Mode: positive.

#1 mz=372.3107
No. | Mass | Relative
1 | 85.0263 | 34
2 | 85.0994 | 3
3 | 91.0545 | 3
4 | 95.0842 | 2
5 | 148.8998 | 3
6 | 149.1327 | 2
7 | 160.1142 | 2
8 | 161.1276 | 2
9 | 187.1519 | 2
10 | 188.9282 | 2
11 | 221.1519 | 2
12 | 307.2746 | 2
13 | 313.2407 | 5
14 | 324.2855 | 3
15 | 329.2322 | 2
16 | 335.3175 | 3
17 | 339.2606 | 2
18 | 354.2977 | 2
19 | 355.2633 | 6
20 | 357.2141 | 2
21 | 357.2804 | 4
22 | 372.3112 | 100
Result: Composition C21H42NO4+; not identified further. RT 7.1 min.

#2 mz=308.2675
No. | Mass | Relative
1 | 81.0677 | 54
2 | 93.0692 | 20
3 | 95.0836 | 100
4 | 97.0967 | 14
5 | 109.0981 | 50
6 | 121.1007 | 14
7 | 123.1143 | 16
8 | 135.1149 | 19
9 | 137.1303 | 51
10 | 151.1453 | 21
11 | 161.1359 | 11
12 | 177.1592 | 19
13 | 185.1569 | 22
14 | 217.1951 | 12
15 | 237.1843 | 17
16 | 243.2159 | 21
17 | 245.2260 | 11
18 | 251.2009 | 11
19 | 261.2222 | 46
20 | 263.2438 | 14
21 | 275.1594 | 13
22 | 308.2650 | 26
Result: Mass differences fit CH3NO to 263.2438. By mass alone: 121.1007 C9H13+, 93.0692 C7H9+. Formula: undetermined. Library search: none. RT 7.2 min.

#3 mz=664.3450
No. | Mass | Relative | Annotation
1 | 86.0919 | 5 | 
2 | 129.0511 | 8 | 
3 | 140.0685 | 6 | 
4 | 147.1174 | 5 | 
5 | 188.0911 | 32 | C8H14NO4+
6 | 206.1075 | 9 | 
7 | 220.0356 | 8 | C7H11NO5P+
8 | 294.0692 | 10 | 
9 | 295.0826 | 5 | C17H13NO4+•
10 | 307.2648 | 5 | 
11 | 337.2801 | 14 | 
12 | 361.2718 | 31 | C23H37O3+
13 | 362.2734 | 5 | 
14 | 562.2896 | 8 | C30H45NO7P+
15 | 580.3044 | 35 | 
16 | 610.3071 | 6 | C28H51O12P+•
17 | 628.3218 | 20 | C31H51NO10P+
18 | 646.3298 | 17 | C31H53NO11P+
19 | 661.4297 | 5 | 
20 | 661.4672 | 6 | 
21 | 662.4371 | 9 | 
22 | 664.3465 | 100 | C31H55NO12P+ precursor
Result: Tentative composition C31H55NO12P+. This scan alone may not settle the call. RT 7.1 min.

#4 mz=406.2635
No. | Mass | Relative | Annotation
1 | 81.0649 | 6 | 
2 | 95.0846 | 14 | C7H11+
3 | 107.0840 | 7 | 
4 | 109.0941 | 7 | 
5 | 119.0822 | 9 | 
6 | 121.1003 | 5 | C9H13+
7 | 123.1135 | 7 | 
8 | 135.1172 | 5 | 
9 | 137.1302 | 12 | 
10 | 147.0789 | 4 | C10H11O+
11 | 149.1326 | 13 | C11H17+
12 | 163.1434 | 4 | 
13 | 237.1801 | 5 | 
14 | 243.2068 | 8 | 
15 | 261.2185 | 11 | 
16 | 262.2263 | 6 | 
17 | 279.2407 | 5 | 
18 | 307.2619 | 100 | C20H35O2+
19 | 308.2665 | 18 | 
20 | 371.2744 | 4 | 
21 | 373.2776 | 6 | 
22 | 389.1989 | 5 | 
Result: Tentative composition C20H40NO5S+. This scan alone may not settle the call. RT 7.1 min.

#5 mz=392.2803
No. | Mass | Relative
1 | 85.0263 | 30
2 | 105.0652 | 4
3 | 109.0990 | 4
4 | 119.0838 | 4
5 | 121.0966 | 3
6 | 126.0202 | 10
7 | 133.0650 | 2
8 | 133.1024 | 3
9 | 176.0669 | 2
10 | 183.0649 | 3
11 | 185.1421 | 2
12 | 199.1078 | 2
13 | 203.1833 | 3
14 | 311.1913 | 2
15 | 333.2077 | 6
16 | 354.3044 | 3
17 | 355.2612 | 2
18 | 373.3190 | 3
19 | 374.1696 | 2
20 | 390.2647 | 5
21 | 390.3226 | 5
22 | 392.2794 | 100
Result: Tentative composition C23H38NO4+. RT 6.7 min.

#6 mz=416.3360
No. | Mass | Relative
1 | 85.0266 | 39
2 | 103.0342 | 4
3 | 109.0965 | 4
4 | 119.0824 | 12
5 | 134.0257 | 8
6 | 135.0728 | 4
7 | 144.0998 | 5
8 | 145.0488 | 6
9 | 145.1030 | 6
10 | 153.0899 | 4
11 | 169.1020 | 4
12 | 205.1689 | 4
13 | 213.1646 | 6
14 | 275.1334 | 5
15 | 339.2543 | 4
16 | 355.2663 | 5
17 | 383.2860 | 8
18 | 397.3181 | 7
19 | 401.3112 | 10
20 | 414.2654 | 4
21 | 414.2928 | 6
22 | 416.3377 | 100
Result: Tentative composition C23H46NO5+. This scan alone may not settle the call. RT 7.1 min.

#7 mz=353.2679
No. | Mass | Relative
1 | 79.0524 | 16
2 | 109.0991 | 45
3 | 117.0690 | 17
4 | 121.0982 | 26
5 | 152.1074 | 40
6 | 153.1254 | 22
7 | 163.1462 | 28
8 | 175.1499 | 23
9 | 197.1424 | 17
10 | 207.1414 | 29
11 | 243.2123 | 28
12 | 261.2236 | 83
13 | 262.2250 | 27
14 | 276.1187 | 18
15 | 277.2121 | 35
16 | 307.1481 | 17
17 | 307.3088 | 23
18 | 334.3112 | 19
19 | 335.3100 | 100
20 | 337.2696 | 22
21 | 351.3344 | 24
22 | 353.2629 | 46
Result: Composition C21H37O4+; not identified further. This scan alone may not settle the call. Some main peaks are unassigned, so the spectrum may be mixed. RT 7.1 min.

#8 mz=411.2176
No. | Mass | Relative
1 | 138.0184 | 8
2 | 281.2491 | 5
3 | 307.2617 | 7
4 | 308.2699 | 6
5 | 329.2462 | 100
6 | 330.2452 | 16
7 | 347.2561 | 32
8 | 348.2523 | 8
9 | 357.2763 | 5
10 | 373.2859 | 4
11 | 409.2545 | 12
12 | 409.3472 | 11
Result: Tentative composition C20H36NaO5S+. This scan alone may not settle the call. RT 7.1 min.

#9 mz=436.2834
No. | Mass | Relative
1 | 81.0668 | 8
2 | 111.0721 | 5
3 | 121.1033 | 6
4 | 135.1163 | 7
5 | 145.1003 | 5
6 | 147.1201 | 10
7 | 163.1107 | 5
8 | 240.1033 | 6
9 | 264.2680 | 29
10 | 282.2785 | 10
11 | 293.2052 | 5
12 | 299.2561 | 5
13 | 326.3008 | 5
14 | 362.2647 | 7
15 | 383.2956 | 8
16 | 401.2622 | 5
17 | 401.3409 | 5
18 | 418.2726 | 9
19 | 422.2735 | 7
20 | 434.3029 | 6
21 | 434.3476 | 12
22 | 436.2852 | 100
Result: By mass alone: 145.1003 C11H13+, 135.1163 C10H15+. Formula: undetermined. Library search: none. RT 7.2 min.

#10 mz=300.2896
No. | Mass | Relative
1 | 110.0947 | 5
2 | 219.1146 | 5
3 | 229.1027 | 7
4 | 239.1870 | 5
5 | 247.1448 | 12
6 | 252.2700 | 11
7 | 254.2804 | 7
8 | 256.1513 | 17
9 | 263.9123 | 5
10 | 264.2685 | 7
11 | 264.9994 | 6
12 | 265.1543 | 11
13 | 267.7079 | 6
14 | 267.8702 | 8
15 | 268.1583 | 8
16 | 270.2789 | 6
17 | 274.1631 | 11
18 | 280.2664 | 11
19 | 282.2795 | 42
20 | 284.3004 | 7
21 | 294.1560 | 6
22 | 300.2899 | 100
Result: Composition C18H38NO2+; not identified further. RT 6.7 min.

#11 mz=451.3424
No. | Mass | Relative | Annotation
1 | 95.0837 | 6 | 
2 | 121.1017 | 7 | 
3 | 122.0247 | 6 | 
4 | 123.1154 | 5 | C9H15+
5 | 147.1181 | 6 | 
6 | 149.1334 | 6 | 
7 | 159.1167 | 6 | C12H15+
8 | 161.1357 | 5 | 
9 | 215.1763 | 8 | 
10 | 216.1836 | 5 | 
11 | 243.2087 | 6 | C18H27+
12 | 251.1808 | 5 | 
13 | 257.2297 | 6 | 
14 | 397.3062 | 10 | 
15 | 415.2752 | 6 | 
16 | 415.3202 | 100 | C27H43O3+
17 | 416.3283 | 29 | C27H44O3+•
18 | 431.7638 | 5 | 
19 | 432.3297 | 5 | 
20 | 449.2508 | 6 | 
21 | 449.2958 | 7 | 
22 | 449.7822 | 5 | 
Result: Likely formula C27H46O5 ([M+H]+, ion C27H47O5+). Likely class: Steroids and steroid derivatives. RT 6.8 min.

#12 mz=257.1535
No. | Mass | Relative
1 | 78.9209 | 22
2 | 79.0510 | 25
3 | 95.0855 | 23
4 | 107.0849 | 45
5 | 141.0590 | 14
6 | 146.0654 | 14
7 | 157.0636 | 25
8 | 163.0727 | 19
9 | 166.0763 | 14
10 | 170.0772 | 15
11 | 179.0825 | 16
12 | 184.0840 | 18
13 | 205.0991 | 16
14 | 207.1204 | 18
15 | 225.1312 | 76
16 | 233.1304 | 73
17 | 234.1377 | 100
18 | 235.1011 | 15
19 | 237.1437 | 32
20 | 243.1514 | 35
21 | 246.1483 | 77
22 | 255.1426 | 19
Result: By mass alone: 107.0849 C8H11+, 95.0855 C7H11+. Formula: undetermined. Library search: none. RT 6.9 min.

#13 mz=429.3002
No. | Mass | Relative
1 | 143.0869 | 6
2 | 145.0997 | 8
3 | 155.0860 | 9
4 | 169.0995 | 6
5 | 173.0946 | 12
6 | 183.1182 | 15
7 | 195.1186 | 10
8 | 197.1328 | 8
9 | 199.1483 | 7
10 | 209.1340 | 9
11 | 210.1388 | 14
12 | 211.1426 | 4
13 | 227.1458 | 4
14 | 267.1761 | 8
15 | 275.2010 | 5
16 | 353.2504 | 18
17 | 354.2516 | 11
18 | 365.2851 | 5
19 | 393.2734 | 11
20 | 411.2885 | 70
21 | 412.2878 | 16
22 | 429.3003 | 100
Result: Composition C27H41O4+; not identified further. This scan alone may not settle the call. RT 7.4 min.

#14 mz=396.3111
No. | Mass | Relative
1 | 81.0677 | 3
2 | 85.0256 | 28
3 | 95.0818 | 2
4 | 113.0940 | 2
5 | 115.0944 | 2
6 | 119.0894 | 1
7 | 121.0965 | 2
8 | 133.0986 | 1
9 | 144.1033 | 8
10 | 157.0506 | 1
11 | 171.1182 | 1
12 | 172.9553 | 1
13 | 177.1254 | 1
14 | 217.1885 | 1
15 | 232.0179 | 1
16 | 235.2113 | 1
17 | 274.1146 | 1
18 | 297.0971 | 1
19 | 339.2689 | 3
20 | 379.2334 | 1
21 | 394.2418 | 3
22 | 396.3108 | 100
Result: Composition C23H42NO4+; not identified further. RT 6.9 min.

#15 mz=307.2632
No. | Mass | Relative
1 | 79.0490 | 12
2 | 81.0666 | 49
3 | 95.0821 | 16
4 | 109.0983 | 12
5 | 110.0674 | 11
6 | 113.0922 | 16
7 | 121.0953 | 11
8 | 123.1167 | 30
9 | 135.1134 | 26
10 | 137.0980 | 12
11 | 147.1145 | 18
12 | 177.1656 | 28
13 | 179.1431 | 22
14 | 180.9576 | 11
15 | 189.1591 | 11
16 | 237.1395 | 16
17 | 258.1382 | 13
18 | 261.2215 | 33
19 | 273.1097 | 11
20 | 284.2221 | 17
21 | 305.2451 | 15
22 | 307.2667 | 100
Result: By mass alone: 123.1167 C9H15+. Formula: undetermined. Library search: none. RT 6.7 min.

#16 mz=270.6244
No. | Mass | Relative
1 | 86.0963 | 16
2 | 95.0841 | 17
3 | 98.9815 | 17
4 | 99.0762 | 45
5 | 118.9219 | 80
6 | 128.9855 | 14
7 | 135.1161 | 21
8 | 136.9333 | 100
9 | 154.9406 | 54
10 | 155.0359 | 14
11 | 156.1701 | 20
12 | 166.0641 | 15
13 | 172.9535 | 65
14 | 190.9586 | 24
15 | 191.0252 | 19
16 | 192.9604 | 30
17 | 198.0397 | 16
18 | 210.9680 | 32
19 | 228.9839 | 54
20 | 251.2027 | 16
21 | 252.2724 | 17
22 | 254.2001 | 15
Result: Reads as inorganic or metal-containing ion. This scan alone may not settle the call. RT 7.3 min.

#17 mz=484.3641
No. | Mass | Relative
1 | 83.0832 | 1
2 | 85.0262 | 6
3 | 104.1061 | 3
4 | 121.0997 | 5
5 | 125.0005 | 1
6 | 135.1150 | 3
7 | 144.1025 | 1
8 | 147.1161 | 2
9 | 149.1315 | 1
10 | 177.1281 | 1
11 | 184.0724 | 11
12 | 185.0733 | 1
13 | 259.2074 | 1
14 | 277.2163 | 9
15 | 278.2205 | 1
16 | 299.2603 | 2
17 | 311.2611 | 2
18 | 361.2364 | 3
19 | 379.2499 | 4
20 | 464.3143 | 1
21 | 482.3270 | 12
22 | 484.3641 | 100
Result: By mass alone: 149.1315 C11H17+, 147.1161 C11H15+, 104.1061 C5H14NO+. Often a marker: 104.1061 (choline); isomers are possible. Formula: undetermined. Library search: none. RT 7.3 min.

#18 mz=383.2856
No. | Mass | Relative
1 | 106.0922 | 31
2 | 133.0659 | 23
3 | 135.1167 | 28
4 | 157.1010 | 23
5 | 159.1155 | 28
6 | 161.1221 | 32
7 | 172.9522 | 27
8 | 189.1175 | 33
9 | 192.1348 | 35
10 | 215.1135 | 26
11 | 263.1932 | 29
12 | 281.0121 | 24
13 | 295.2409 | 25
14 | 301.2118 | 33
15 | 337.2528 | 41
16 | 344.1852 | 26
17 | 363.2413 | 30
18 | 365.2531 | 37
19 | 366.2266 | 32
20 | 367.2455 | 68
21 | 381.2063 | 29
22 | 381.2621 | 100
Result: By mass alone: 159.1155 C12H15+, 157.1010 C12H13+, 135.1167 C10H15+. Formula: undetermined. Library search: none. RT 6.7 min.

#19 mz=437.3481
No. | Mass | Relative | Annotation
1 | 175.1175 | 4 | C6H15N4O2+
2 | 216.0618 | 4 | 
3 | 268.2653 | 10 | 
4 | 299.2590 | 100 | C21H33N+•
5 | 300.2626 | 18 | 
6 | 379.2213 | 7 | 
7 | 422.2679 | 24 | 
8 | 437.3490 | 46 | C24H45N4O3+ precursor
Result: Likely formula C24H44N4O3 ([M+H]+, ion C24H45N4O3+). This scan alone may not settle the call. RT 7.1 min.

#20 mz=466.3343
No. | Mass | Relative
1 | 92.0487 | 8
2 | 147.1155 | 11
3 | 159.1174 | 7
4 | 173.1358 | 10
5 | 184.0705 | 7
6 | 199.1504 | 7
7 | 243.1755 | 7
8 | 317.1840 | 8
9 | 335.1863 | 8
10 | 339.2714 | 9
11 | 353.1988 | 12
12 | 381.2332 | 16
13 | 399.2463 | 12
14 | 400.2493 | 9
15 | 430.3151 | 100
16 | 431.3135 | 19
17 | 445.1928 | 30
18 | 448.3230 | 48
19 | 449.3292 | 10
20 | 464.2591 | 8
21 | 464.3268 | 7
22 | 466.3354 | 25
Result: Likely formula C27H47NO3S ([M+H]+, ion C27H48NO3S+). RT 7.1 min.

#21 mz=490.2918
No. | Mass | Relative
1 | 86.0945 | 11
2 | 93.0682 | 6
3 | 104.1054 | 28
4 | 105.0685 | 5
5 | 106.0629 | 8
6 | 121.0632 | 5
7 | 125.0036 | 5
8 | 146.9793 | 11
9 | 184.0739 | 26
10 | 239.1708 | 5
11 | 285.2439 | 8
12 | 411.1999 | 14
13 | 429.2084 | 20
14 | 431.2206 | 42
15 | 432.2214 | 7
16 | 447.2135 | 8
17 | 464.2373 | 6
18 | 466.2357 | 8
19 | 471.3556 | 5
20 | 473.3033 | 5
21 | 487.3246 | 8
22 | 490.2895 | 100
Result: Tentative composition C22H46NNaO7P+. RT 6.8 min.

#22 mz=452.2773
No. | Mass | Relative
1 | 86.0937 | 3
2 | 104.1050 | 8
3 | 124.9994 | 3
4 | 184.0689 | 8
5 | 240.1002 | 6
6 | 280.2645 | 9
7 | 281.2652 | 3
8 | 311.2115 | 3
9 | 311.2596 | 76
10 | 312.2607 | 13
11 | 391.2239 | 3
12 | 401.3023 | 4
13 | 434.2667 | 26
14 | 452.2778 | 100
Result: Composition C21H43NO7P+; not identified further. This scan alone may not settle the call. RT 7.0 min.

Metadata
Organism: Mus musculus
MS platform: maXis
Preparation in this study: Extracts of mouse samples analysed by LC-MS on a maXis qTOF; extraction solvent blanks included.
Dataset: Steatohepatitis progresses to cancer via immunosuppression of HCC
Tags: HCC, NAFLD, NASH
